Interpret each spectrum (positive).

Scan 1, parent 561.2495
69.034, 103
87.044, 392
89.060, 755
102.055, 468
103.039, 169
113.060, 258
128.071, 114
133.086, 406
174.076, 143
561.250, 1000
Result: Ranked ion formulas (unconfirmed): C21H41N2O15+ (90% of fragment height). Assuming C21H41N2O15+: fragment formulas: 174.076 C7H12NO4+, 128.071 C6H10NO2+, 113.060 C6H9O2+, 103.039 C4H7O3+, 102.055 C4H8NO2+, 89.060 C4H9O2+, 87.044 C4H7O2+, 69.034 C4H5O+. Elutes at 176 s.

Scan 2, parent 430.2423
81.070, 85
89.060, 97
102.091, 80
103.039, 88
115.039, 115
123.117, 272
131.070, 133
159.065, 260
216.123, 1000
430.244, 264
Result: Likely COC(=O)CCC(=O)OCCN1C(C)(C)CC(OC(=O)CCC(=O)OC)CC1(C)C (C21H35NO8, [M+H]+). Likely class: Carboxylic acids and derivatives. (p = 0.76). Elutes at 190 s.
Possible structures for C21H35NO8 [M+H]+ (probability): COC(=O)CCC(=O)OCCN1C(C)(C)CC(OC(=O)CCC(=O)OC)CC1(C)C: 76%; something else: 24%
Peaks: 81.070: C6H9+; 89.060: C4H9O2+ from *CCC(=O)OC; 102.091: C5H12NO+; 103.039: C4H7O3+; 115.039: C5H7O3+ from *C(=O)CCC(=O)OC; 123.117: C9H15+; 131.070: C6H11O3+; 159.065: C7H11O4+ from *CCOC(=O)CCC(=O)OC; 216.123: C10H18NO4+; 430.244: C21H36NO8+ precursor

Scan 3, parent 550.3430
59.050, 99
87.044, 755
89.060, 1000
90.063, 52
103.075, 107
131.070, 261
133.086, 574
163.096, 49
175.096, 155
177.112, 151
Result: Likely formula C23H48O13 ([M+NH4]+, ion C23H52NO13+). (p = 0.88). Elutes at 176 s.
Peaks: 59.050: C3H7O+; 87.044: C4H7O2+; 89.060: C4H9O2+; 103.075: C5H11O2+; 131.070: C6H11O3+; 163.096: C7H15O4+; 175.096: C8H15O4+; 177.112: C8H17O4+

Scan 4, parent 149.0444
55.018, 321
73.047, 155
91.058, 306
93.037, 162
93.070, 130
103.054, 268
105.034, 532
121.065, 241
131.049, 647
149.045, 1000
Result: Low-mass fragments fit 55.018 C3H3O+. Elutes at 171 s.

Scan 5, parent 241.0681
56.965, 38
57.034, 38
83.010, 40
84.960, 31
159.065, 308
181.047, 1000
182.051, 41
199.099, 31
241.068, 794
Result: Likely triacetin, CC(=O)OCC(COC(C)=O)OC(C)=O (C9H14O6, [M+Na]+). Likely class: Glycerolipids. (p = 0.88). Elutes at 175 s.
Possible structures for C9H14O6 [M+Na]+ (probability): triacetin, CC(=O)OCC(COC(C)=O)OC(C)=O: 88%; something else: 12%
Peaks: 83.010: C2H4NaO2+; 159.065: C7H11O4+ (C2H3NaO2 lost); 181.047: C7H10NaO4+ (C2H4O2 lost); 241.068: C9H14NaO6+ precursor

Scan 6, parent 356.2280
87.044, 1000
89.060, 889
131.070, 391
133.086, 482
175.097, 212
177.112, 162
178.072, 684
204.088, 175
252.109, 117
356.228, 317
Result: Likely formula C15H30O8 ([M+NH4]+, ion C15H34NO8+). (p = 0.89). Elutes at 168 s.
Possible structures for C15H30O8 [M+NH4]+ (probability): COCCOCCOCCOCCOCCOCCC(=O)OC: 40%; COCCOCCOCCOCCOCCOCCOCC=O: 4%; something else: 56%
Peaks: 87.044: C4H7O2+; 89.060: C4H9O2+; 131.070: C6H11O3+; 175.097: C8H15O4+; 177.112: C8H17O4+; 356.228: C15H34NO8+ precursor

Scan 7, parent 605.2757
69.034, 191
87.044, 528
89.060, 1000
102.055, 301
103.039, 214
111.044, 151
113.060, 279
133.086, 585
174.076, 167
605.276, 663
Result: Ranked ion formulas (unconfirmed): C23H45N2O16+ (95% of fragment height). Assuming C23H45N2O16+: assigned ions: 174.076 C7H12NO4+, 113.060 C6H9O2+, 111.044 C6H7O2+, 103.039 C4H7O3+, 102.055 C4H8NO2+, 89.060 C4H9O2+, 87.044 C4H7O2+, 69.034 C4H5O+. Elutes at 181 s.

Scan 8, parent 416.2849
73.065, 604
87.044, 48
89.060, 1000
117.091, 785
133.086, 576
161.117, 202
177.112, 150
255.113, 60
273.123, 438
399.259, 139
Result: Tentatively 3,6,9,12,15,18,21,24-octaoxahexacosan-1-ol, CCOCCOCCOCCOCCOCCOCCOCCOCCO (C18H38O9, [M+NH4]+). Likely class: Organooxygen compounds. (p = 0.52). Elutes at 185 s.
Possible structures for C18H38O9 [M+NH4]+ (probability): 3,6,9,12,15,18,21,24-octaoxahexacosan-1-ol, CCOCCOCCOCCOCCOCCOCCOCCOCCO: 52%; OCCOCCOCCOCCCCOCCOCCOCCOCCO: 3%; something else: 45%
Peaks: 73.065: C4H9O+; 87.044: C4H7O2+; 89.060: C4H9O2+; 117.091: C6H13O2+; 161.117: C8H17O3+; 177.112: C8H17O4+; 399.259: C18H39O9+ (NH3 lost)

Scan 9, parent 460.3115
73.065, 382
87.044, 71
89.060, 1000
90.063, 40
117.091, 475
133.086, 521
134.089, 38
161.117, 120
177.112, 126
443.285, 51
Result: Likely PEG-10EO, CCOCCOCCOCCOCCOCCOCCOCCOCCOCCO (C20H42O10, [M+NH4]+). Likely class: Organooxygen compounds. (p = 0.74). Elutes at 191 s.
Possible structures for C20H42O10 [M+NH4]+ (probability): PEG-10EO, CCOCCOCCOCCOCCOCCOCCOCCOCCOCCO: 74%; something else: 26%
Peaks: 73.065: C4H9O+ from *CCOCC; 87.044: C4H7O2+; 89.060: C4H9O2+; 117.091: C6H13O2+ from *CCOCCOCC; 161.117: C8H17O3+ from *CCOCCOCCOCC; 177.112: C8H17O4+; 443.285: C20H43O10+ (NH3 lost)

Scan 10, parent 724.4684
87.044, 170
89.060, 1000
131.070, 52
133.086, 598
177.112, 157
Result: Ion formula probably C32H70NO16+. (p = 0.59). Elutes at 193 s.
Possible structures for C32H66O16 [M+NH4]+ (probability): OCCOCCOCCOCCOCCOCCOCCOCCCCOCCOCCOCCOCCOCCOCCOCCO (in silico): 11%; CCOCCOCCOCCOCCOCCOCCOCCOCCOCCOCCOCCOCCOCCOCCOCCO: 4%; something else: 85%
Peaks: 87.044: C4H7O2+; 89.060: C4H9O2+; 131.070: C6H11O3+; 177.112: C8H17O4+

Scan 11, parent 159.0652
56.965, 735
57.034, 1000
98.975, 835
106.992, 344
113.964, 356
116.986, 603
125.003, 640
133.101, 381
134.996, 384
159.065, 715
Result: Ion formula probably C7H11O4+. May be an in-source fragment. Some main peaks are unassigned, so the spectrum may be mixed. Elutes at 175 s.

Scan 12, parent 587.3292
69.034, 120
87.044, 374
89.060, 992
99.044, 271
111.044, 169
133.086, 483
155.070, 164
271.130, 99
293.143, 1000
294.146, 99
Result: Likely formula C26H50O14 ([M+H]+, ion C26H51O14+). (p = 0.86). Elutes at 178 s.
Possible structures for C26H50O14 [M+H]+ (probability): OCCOCCOCCOCCOCCOC1COC2C(OCCOCCOCCOCCOCCO)COC12 (in silico): 9%; O=C(CCCCC(=O)OCCOCCOCCOCCOCCO)OCCOCCOCCOCCOCCO (in silico): 4%; something else: 87%
Peaks: 69.034: C4H5O+; 87.044: C4H7O2+; 89.060: C4H9O2+; 99.044: C5H7O2+; 111.044: C6H7O2+; 155.070: C8H11O3+

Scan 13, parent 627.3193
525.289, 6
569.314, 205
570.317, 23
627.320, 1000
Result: Ion formula probably C26H52NaO15+. A better scan would help confirm this. (p = 0.70). Elutes at 185 s.

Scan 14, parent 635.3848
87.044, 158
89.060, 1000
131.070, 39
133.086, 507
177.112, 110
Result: Likely HO-PEG14-OH, OCCOCCOCCOCCOCCOCCOCCOCCOCCOCCOCCOCCOCCOCCO (C28H58O15, [M+H]+). Likely class: Organooxygen compounds. (p = 0.83). Elutes at 188 s.
Possible structures for C28H58O15 [M+H]+ (probability): HO-PEG14-OH, OCCOCCOCCOCCOCCOCCOCCOCCOCCOCCOCCOCCOCCOCCO: 83%; something else: 17%
Peaks: 87.044: C4H7O2+; 89.060: C4H9O2+ from *CCOCCO; 177.112: C8H17O4+ from *CCOCCOCCOCCO

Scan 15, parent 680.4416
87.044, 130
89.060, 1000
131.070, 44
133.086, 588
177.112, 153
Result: Likely formula C30H62O15 ([M+NH4]+, ion C30H66NO15+). Likely class: Organooxygen compounds. (p = 0.87). Elutes at 188 s.
Possible structures for C30H62O15 [M+NH4]+ (probability): CCOCCOCCOCCOCCOCCOCCOCCOCCOCCOCCOCCOCCOCCOCCO: 43%; OCCOCCOCCOCCOCCOCCOCCCCOCCOCCOCCOCCOCCOCCOCCO: 17%; something else: 40%
Peaks: 87.044: C4H7O2+; 89.060: C4H9O2+; 131.070: C6H11O3+; 177.112: C8H17O4+

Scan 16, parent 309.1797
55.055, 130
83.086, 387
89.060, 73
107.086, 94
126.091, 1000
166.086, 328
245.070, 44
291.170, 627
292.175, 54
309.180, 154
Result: Ion formula probably C16H25N2O4+. A better scan would help confirm this. (p = 0.72). Elutes at 189 s.
Peaks: 55.055: C4H7+; 83.086: C6H11+; 107.086: C8H11+; 126.091: C7H12NO+; 166.086: C9H12NO2+; 291.170: C16H23N2O3+ (H2O lost); 309.180: C16H25N2O4+ precursor

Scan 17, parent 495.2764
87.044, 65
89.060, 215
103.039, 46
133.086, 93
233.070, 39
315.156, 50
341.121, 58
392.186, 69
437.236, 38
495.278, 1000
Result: Low-mass fragments fit 103.039 C4H7O3+, 89.060 C4H9O2+, 87.044 C4H7O2+. Possible markers: 89.060 (polyethylene glycol unit). Elutes at 185 s.

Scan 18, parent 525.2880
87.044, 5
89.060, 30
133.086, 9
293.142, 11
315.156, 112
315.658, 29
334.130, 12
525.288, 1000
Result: Ion formula probably C22H46NaO12+. A better scan would help confirm this. Elutes at 182 s.

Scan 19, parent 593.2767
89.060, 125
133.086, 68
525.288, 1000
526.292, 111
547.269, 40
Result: Low-mass fragments fit 89.060 C4H9O2+. Elutes at 173 s.

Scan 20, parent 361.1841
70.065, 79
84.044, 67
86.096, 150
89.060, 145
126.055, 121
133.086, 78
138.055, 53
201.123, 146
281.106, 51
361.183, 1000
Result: Low-mass fragments fit 126.055 C6H8NO2+, 89.060 C4H9O2+, 86.096 C5H12N+, 84.044 C4H6NO+, 70.065 C4H8N+. Possible markers: 89.060 (polyethylene glycol unit), 86.096 (leucine or isoleucine immonium), 84.044 (glutamate or glutamine fragment). Elutes at 168 s.

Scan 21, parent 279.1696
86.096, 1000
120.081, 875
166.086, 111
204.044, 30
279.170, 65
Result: [M+H]+ of C15H22N2O3; a weak lead is H-Leu-Phe-OH, CC(C)CC(N)C(=O)NC(Cc1ccccc1)C(=O)O or something close to it. Likely class: Carboxylic acids and derivatives. (p = 0.53). Elutes at 168 s.
Possible structures for C15H22N2O3 [M+H]+ (probability): H-Leu-Phe-OH, CC(C)CC(N)C(=O)NC(Cc1ccccc1)C(=O)O: 53%; H-Ile-Phe, CCC(C)C(N)C(=O)NC(Cc1ccccc1)C(=O)O: 6%; something else: 41%
Peaks: 86.096: C5H12N+; 120.081: C8H10N+; 166.086: C9H12NO2+; 279.170: C15H23N2O3+ precursor

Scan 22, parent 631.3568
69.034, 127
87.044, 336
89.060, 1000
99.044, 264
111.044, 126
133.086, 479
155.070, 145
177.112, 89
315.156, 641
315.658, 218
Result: Likely formula C28H54O15 ([M+H]+, ion C28H55O15+). (p = 0.83). Elutes at 183 s.
Possible structures for C28H54O15 [M+H]+ (probability): OCCOCCOCCOCCOCCOCCOC1COC2C(OCCOCCOCCOCCOCCO)COC12 (in silico): 17%; something else: 83%
Peaks: 69.034: C4H5O+; 87.044: C4H7O2+; 89.060: C4H9O2+; 99.044: C5H7O2+; 111.044: C6H7O2+; 155.070: C8H11O3+; 177.112: C8H17O4+

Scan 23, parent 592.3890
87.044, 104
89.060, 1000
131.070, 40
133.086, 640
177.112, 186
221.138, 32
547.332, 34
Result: Likely formula C26H54O13 ([M+NH4]+, ion C26H58NO13+). Likely class: Organooxygen compounds. (p = 0.77). Elutes at 178 s.
Possible structures for C26H54O13 [M+NH4]+ (probability): CCOCCOCCOCCOCCOCCOCCOCCOCCOCCOCCOCCOCCO: 43%; OCCOCCOCCOCCOCCOCCCCOCCOCCOCCOCCOCCOCCO: 5%; something else: 52%
Peaks: 87.044: C4H7O2+; 89.060: C4H9O2+; 177.112: C8H17O4+

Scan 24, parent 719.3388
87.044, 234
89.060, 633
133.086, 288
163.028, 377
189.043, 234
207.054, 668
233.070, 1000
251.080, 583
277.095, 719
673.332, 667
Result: Mass differences fit CH2O2 to 673.332. Low-mass fragments fit 89.060 C4H9O2+, 87.044 C4H7O2+. Possible markers: 89.060 (polyethylene glycol unit). Elutes at 189 s.

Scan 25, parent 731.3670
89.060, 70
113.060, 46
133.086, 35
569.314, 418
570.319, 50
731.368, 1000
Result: Likely formula C30H60O18 ([M+Na]+, ion C30H60NaO18+). (p = 0.75). Elutes at 169 s.
Possible structures for C30H60O18 [M+Na]+ (probability): OCCOCCOCCOCCOCCOCCOCCOCCOCCOCCOCCOCCOC1OC(CO)C(O)C(O)C1O (in silico): 16%; something else: 84%
Peaks: 89.060: C4H9O2+; 113.060: C6H9O2+; 569.314: C24H50NaO13+; 731.368: C30H60NaO18+ precursor

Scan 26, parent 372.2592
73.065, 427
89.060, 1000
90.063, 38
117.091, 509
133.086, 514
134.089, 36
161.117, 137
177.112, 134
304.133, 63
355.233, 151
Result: Likely CCOCCOCCOCCOCCOCCOCCOCCO (C16H34O8, [M+NH4]+). (p = 0.73). Elutes at 177 s.
Possible structures for C16H34O8 [M+NH4]+ (probability): CCOCCOCCOCCOCCOCCOCCOCCO: 73%; something else: 27%
Peaks: 73.065: C4H9O+ from *CCOCC; 89.060: C4H9O2+; 117.091: C6H13O2+ from *CCOCCOCC; 161.117: C8H17O3+ from *CCOCCOCCOCC; 177.112: C8H17O4+; 355.233: C16H35O8+ (NH3 lost)

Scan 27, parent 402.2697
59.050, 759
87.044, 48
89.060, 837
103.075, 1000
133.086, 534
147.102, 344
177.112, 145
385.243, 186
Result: Likely COCCOCCOCCOCCOCCOCCOCCOCCO (C17H36O9, [M+NH4]+). Likely class: Organooxygen compounds. (p = 0.76). Elutes at 169 s.
Possible structures for C17H36O9 [M+NH4]+ (probability): COCCOCCOCCOCCOCCOCCOCCOCCO: 76%; something else: 24%
Peaks: 59.050: C3H7O+; 87.044: C4H7O2+; 89.060: C4H9O2+; 103.075: C5H11O2+ from *CCOCCOC; 147.102: C7H15O3+ from *CCOCCOCCOC; 177.112: C8H17O4+; 385.243: C17H37O9+ (NH3 lost)

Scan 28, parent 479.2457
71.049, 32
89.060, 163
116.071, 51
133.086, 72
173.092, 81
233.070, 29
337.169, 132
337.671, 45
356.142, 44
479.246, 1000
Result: Ion formula probably C20H40NaO11+. This ion alone may not settle the call. Elutes at 187 s.

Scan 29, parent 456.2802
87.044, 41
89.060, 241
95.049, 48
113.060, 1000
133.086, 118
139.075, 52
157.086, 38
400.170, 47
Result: Tentatively C=C(C)C(=O)OCCOCCOCCOCCOCCOCCOCCOCCO (C20H38O10, [M+NH4]+). (p = 0.64). Elutes at 195 s.
Possible structures for C20H38O10 [M+NH4]+ (probability): C=C(C)C(=O)OCCOCCOCCOCCOCCOCCOCCOCCO: 64%; C#COCCOCCOCCOCCOCCOCCOCCOCCOCCO: 4%; something else: 32%
Peaks: 87.044: C4H7O2+; 89.060: C4H9O2+; 95.049: C6H7O+; 113.060: C6H9O2+; 139.075: C8H11O2+

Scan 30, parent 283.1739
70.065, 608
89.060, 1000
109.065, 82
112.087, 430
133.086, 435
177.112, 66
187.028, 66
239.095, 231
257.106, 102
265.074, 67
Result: Low-mass fragments fit 112.087 C5H10N3+, 109.065 C7H9O+, 89.060 C4H9O2+, 70.065 C4H8N+. Possible markers: 89.060 (polyethylene glycol unit), 70.065 (proline immonium). Elutes at 181 s.

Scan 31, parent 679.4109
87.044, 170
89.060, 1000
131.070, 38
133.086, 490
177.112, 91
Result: Likely HO-PEG15-OH, OCCOCCOCCOCCOCCOCCOCCOCCOCCOCCOCCOCCOCCOCCOCCO (C30H62O16, [M+H]+). (p = 0.86). Elutes at 193 s.
Possible structures for C30H62O16 [M+H]+ (probability): HO-PEG15-OH, OCCOCCOCCOCCOCCOCCOCCOCCOCCOCCOCCOCCOCCOCCOCCO: 86%; something else: 14%
Peaks: 87.044: C4H7O2+; 89.060: C4H9O2+ from *CCOCCO; 177.112: C8H17O4+ from *CCOCCOCCOCCO

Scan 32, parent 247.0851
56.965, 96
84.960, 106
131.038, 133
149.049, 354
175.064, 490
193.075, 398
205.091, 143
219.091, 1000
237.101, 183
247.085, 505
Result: Probably not a sample metabolite as such: calcium adduct ion, CaC10H18NO2Na+. (p = 0.62). Elutes at 176 s.

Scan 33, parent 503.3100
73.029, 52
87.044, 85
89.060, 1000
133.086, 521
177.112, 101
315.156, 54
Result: Ranked ion formulas (unconfirmed): C24H49NaO7P+ (85% of fragment height); C28H43N2O6+ (85% of fragment height). The first would be C24H49O7P as [M+Na]+. Assuming C24H49NaO7P+: fragments: 315.156 C12H28O7P+, 87.044 C4H7O2+, 73.029 C3H5O2+. Elutes at 183 s.

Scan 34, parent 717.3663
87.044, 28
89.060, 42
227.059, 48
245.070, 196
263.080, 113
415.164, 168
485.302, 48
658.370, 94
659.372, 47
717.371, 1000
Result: Low-mass fragments fit 89.060 C4H9O2+, 87.044 C4H7O2+. Possible markers: 89.060 (polyethylene glycol unit). Elutes at 193 s.

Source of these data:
Sample origin: Homo sapiens
Acquired on: Q Exactive
Study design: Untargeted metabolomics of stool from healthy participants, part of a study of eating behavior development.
Material: stool
Clinical group: healthy
Extract: ethanol-water (9:1)
Method: C18 RP-UHPLC, Q Exactive, positive mode
Title: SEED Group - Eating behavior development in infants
